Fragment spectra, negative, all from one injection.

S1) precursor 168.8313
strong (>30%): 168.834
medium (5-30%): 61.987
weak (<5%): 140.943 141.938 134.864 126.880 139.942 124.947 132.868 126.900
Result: Reads as inorganic or metal-containing ion. The spectrum may be mixed. RT = 449 s CE 40.

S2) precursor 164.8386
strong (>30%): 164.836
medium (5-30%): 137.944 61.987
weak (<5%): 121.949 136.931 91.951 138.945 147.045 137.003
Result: Reads as inorganic or metal-containing ion. The spectrum may be mixed. RT = 452 s CE 40.

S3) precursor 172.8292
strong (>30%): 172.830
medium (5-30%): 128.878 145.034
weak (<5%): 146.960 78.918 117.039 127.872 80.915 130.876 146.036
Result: Reads as inorganic or metal-containing ion. RT = 449 s CE 40.

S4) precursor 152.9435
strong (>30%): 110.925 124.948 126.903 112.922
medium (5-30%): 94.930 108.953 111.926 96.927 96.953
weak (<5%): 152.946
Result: Reads as inorganic or metal-containing ion. The spectrum may be mixed. RT = 450 s CE 40.

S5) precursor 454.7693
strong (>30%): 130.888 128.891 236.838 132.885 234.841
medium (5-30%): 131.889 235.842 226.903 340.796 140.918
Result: Reads as inorganic or metal-containing ion. RT = 449 s CE 40.

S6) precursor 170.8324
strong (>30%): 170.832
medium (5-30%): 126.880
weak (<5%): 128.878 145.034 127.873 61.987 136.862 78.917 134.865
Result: Reads as inorganic or metal-containing ion. RT = 449 s CE 40.

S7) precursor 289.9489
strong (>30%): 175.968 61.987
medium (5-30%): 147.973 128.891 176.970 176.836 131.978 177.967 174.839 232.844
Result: Reads as inorganic or metal-containing ion. RT = 448 s CE 40.

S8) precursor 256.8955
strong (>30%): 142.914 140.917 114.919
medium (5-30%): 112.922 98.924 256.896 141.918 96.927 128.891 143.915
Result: Reads as inorganic or metal-containing ion. RT = 449 s CE 40.

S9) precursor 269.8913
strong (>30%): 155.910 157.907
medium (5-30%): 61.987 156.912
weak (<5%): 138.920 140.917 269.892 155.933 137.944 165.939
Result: Reads as inorganic or metal-containing ion. RT = 448 s CE 40.

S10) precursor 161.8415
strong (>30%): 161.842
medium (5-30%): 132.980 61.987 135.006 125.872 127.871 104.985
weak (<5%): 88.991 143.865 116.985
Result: Reads as inorganic or metal-containing ion. RT = 450 s CE 40.

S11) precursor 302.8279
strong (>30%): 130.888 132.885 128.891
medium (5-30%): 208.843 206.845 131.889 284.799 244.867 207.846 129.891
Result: Reads as inorganic or metal-containing ion. The spectrum may be mixed. RT = 451 s CE 40.

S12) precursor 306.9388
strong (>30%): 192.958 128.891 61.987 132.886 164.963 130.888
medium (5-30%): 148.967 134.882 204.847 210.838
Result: Reads as inorganic or metal-containing ion. RT = 453 s CE 40.

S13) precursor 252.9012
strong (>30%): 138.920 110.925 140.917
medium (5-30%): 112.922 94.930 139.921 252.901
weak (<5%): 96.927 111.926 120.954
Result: Reads as inorganic or metal-containing ion. RT = 448 s CE 40.

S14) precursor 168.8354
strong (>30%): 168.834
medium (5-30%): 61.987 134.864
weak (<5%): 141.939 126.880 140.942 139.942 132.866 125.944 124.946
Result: Reads as inorganic or metal-containing ion. RT = 450 s CE 40.

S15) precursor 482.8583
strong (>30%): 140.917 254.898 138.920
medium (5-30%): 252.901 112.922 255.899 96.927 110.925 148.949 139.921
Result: Reads as inorganic or metal-containing ion. RT = 447 s CE 40.

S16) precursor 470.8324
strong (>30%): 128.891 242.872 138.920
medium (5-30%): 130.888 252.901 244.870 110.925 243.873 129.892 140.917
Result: Reads as inorganic or metal-containing ion. RT = 448 s CE 40.

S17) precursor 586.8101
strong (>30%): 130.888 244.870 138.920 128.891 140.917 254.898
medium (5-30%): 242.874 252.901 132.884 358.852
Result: Reads as inorganic or metal-containing ion. RT = 448 s CE 40.

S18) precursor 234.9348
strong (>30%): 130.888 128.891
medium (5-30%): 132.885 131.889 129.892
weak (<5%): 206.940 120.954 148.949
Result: Reads as inorganic or metal-containing ion. The spectrum may be mixed. RT = 448 s CE 40.

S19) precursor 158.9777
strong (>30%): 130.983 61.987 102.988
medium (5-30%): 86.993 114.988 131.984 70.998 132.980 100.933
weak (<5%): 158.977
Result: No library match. No formula scored well. Precursor loses CO to 130.983, CO2 to 114.988. RT = 449 s CE 40.

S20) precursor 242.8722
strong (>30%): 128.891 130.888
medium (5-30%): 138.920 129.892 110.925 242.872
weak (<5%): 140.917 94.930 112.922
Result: Reads as inorganic or metal-containing ion. RT = 448 s CE 40.

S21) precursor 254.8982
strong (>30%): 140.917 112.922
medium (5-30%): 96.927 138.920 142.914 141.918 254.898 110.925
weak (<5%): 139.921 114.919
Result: Reads as inorganic or metal-containing ion. RT = 451 s CE 40.

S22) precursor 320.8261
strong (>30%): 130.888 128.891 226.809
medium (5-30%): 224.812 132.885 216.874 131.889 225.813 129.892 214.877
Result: Reads as inorganic or metal-containing ion. The spectrum may be mixed. RT = 450 s CE 40.

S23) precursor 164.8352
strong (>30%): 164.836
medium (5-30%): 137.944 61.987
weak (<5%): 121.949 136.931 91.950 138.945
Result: Reads as inorganic or metal-containing ion. RT = 451 s CE 40.

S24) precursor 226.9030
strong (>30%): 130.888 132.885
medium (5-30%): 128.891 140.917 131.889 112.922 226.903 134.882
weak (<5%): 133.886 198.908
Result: Reads as inorganic or metal-containing ion. The spectrum may be mixed. RT = 454 s CE 40.

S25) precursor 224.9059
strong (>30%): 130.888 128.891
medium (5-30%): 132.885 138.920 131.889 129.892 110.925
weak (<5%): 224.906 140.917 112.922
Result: Reads as inorganic or metal-containing ion. The spectrum may be mixed. RT = 450 s CE 40.

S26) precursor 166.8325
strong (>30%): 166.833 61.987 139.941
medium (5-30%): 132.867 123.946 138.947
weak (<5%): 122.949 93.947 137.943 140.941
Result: Reads as inorganic or metal-containing ion. RT = 452 s CE 40.

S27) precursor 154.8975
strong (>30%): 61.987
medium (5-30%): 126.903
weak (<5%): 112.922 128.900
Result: Reads as inorganic or metal-containing ion. The spectrum may be mixed. RT = 452 s CE 40.

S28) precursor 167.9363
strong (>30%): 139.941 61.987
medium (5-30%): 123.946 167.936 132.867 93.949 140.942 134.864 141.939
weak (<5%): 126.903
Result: Reads as inorganic or metal-containing ion. RT = 449 s CE 40.

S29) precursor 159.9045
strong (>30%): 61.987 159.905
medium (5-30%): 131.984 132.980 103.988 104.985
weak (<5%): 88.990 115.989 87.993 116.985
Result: Reads as inorganic or metal-containing ion. RT = 450 s CE 40.

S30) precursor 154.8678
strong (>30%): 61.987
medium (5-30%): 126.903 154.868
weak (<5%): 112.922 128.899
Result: Reads as inorganic or metal-containing ion. The spectrum may be mixed. RT = 454 s CE 40.

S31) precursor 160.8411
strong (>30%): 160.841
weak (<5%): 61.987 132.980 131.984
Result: Reads as inorganic or metal-containing ion. A better scan would help confirm this. RT = 450 s CE 40.

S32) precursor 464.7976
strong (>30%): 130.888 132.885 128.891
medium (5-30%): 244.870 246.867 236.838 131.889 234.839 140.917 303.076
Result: Reads as inorganic or metal-containing ion. RT = 450 s CE 40.

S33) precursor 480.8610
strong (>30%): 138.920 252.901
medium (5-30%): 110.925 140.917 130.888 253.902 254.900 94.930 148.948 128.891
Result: Reads as inorganic or metal-containing ion. RT = 448 s CE 40.

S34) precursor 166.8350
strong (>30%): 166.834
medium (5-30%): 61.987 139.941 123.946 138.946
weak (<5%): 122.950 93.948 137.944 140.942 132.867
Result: Reads as inorganic or metal-containing ion. RT = 448 s CE 40.

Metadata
Sample origin: Homo sapiens
MS platform: Thermo Q Exactive HF-X Orbitrap
Preparation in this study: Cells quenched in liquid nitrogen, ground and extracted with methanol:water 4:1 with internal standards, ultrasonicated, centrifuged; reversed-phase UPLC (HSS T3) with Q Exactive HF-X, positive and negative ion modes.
Sample: material: gastric cancer cells; genotype: non-targeting control shRNA; method: negative ion mode; strain: SNU-668 Erastin-resistant; treatment: Control
Dataset: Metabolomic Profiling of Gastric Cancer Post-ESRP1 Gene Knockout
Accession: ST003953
